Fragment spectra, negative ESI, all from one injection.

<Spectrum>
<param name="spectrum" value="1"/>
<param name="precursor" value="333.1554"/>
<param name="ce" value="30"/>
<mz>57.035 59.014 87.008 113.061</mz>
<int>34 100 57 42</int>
<assignment>"C3H5O-" "C2H3O2-" "C3H3O3-" "C6H9O2-"</assignment>
</Spectrum>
Best ion formula, uncertain: C15H25O8-. This scan alone may not settle the call. Eluted at 17.3 min.

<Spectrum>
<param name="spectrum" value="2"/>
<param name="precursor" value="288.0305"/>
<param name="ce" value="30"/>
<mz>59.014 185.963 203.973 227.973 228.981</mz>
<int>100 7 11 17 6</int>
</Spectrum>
Ranked ion formulas (unconfirmed): C11H12Cl2N3O2- (82% of fragment height). The spectrum may be mixed. Eluted at 17.3 min.

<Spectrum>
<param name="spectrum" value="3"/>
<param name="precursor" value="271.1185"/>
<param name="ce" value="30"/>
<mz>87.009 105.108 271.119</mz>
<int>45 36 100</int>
<assignment>"C3H3O3-" "" "C13H19O6- precursor"</assignment>
</Spectrum>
The ion is C13H19O6-. This scan alone may not settle the call. Eluted at 17.3 min.

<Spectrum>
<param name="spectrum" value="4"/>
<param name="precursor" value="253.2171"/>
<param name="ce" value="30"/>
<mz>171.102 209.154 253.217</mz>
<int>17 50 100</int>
<assignment>"" "C13H21O2- (C3H8 lost)" "C16H29O2- precursor"</assignment>
</Spectrum>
Likely the lipid FA 16:1 (C16H30O2, [M-H]-). Eluted at 17.3 min.

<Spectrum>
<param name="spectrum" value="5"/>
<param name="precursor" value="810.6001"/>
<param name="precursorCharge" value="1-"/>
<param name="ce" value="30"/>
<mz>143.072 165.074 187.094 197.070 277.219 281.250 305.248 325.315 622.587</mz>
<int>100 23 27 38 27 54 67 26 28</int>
<assignment>"C7H11O3-" "" "" "C9H11NO4-•" "" "" "C20H33O2-" "" ""</assignment>
</Spectrum>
Best ion formula, uncertain: C46H85NO8P-. Class: Glycerophospholipids. The spectrum may be mixed. Eluted at 17.3 min.

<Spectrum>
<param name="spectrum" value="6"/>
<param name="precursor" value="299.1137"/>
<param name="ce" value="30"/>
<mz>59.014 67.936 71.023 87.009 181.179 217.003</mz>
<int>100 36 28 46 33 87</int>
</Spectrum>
Best ion formula, uncertain: C14H19O7-. This scan alone may not settle the call. The spectrum may be mixed. Eluted at 17.3 min.

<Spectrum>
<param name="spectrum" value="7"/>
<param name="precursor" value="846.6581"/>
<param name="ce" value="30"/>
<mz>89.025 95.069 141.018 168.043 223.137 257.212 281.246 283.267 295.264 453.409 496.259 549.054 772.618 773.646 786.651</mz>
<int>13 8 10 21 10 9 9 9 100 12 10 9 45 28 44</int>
<assignment>"C3H5O3-" "" "" "C4H11NO4P-" "" "C15H29O3-" "" "" "C19H35O2-" "C32H53O-" "" "" "" "" ""</assignment>
</Spectrum>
Best ion formula, uncertain: C47H93NO9P-. Eluted at 17.3 min.

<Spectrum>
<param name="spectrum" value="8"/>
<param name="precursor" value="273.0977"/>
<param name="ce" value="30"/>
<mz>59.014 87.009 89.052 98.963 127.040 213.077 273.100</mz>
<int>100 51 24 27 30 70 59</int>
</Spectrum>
Ranked ion formulas (unconfirmed): C12H17O7- (75% of fragment height). Top candidate: [M-H]- of C12H18O7. If C12H17O7-: peaks explained: 213.077 C10H13O5-, 127.040 C6H7O3-, 87.009 C3H3O3-, 59.014 C2H3O2-. Precursor loses C2H4O2 to 213.077. The spectrum may be mixed. Eluted at 17.3 min.

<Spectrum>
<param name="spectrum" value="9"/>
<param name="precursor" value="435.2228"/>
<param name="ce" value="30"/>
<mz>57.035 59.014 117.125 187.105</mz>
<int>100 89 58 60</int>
<assignment>"C3H5O-" "C2H3O2-" "" ""</assignment>
</Spectrum>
Best ion formula, uncertain: C20H35O10-. This scan alone may not settle the call. Eluted at 17.3 min.

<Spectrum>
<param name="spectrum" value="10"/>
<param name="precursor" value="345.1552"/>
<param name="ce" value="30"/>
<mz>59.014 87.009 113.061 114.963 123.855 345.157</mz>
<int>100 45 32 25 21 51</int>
<assignment>"C2H3O2-" "C3H3O3-" "C6H9O2-" "" "" "C16H25O8- precursor"</assignment>
</Spectrum>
Best ion formula, uncertain: C16H25O8-. Eluted at 17.3 min.

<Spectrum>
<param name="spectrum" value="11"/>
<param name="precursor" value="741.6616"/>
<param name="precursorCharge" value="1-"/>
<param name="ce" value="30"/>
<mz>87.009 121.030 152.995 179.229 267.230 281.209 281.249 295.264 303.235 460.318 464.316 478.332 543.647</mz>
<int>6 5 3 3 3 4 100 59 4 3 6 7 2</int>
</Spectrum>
Ranked ion formulas (unconfirmed): C45H89O7- (56% of fragment height). If C45H89O7-: main product ions: 295.264 C19H35O2-, 281.249 C18H33O2-, 121.030 C7H5O2-, 87.009 C3H3O3-. Eluted at 17.3 min.

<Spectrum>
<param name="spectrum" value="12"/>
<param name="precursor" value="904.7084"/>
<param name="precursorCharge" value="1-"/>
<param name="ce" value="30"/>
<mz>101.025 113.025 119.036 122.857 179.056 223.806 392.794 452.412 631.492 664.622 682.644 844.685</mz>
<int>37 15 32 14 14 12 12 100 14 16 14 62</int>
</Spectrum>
Likely formula C48H95NO10 ([M+CH3COO]-, ion C50H98NO12-). Eluted at 17.3 min.

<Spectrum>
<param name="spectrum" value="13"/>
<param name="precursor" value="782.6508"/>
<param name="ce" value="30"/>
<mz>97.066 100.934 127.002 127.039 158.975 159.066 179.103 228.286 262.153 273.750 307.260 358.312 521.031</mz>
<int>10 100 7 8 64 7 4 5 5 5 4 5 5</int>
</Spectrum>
No annotation. The spectrum may be mixed. Eluted at 17.3 min.

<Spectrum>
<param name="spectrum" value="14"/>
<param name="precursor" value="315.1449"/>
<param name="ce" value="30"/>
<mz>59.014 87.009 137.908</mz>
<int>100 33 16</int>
<assignment>"C2H3O2-" "C3H3O3-" ""</assignment>
</Spectrum>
Best ion formula, uncertain: C15H23O7-. Eluted at 17.3 min.

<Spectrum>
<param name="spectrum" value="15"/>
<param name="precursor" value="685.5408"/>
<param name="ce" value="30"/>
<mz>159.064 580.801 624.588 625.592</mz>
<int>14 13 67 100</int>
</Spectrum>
Reads as inorganic or metal-containing ion. The spectrum may be mixed. Eluted at 17.3 min.

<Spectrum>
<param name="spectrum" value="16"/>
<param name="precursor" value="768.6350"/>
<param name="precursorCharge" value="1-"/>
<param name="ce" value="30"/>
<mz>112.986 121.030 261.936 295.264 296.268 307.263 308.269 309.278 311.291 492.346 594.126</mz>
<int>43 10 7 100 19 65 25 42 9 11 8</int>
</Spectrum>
Best ion formula, uncertain: C45H86NO8-. This ion alone may not settle the call. The spectrum may be mixed. Eluted at 17.3 min.

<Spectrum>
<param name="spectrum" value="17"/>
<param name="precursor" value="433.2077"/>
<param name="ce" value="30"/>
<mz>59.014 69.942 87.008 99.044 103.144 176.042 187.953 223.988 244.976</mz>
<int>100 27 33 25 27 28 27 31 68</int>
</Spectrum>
Best ion formula, uncertain: C20H33O10-. This scan alone may not settle the call. Some main peaks are unassigned, so the spectrum may be mixed. Eluted at 17.3 min.

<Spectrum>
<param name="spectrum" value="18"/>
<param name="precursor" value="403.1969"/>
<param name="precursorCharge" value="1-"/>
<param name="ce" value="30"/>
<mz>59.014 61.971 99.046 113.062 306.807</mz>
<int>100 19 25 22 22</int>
<assignment>"C2H3O2-" "" "C5H7O2-" "" ""</assignment>
</Spectrum>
Best ion formula, uncertain: C19H31O9-. The spectrum may be mixed. Eluted at 17.3 min.

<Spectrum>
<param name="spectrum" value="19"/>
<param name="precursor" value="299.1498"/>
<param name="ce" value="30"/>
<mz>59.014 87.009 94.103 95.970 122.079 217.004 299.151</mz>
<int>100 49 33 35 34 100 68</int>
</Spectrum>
Best ion formula, uncertain: C15H23O6-. This scan alone may not settle the call. The spectrum may be mixed. Eluted at 17.3 min.

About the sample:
Organism or sample type: Caenorhabditis elegans
Instrument: Thermo Orbitrap ID-X Tribrid
Preparation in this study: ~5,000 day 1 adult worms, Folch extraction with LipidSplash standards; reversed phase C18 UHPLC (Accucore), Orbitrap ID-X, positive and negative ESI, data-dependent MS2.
Material: whole worms (day 1 adults)
Time: day 1 adult
Genotype: wild type
Method: negative mode lipidomics, C18
Medium: NGM plates with OP50, 51 mM NaCl
Data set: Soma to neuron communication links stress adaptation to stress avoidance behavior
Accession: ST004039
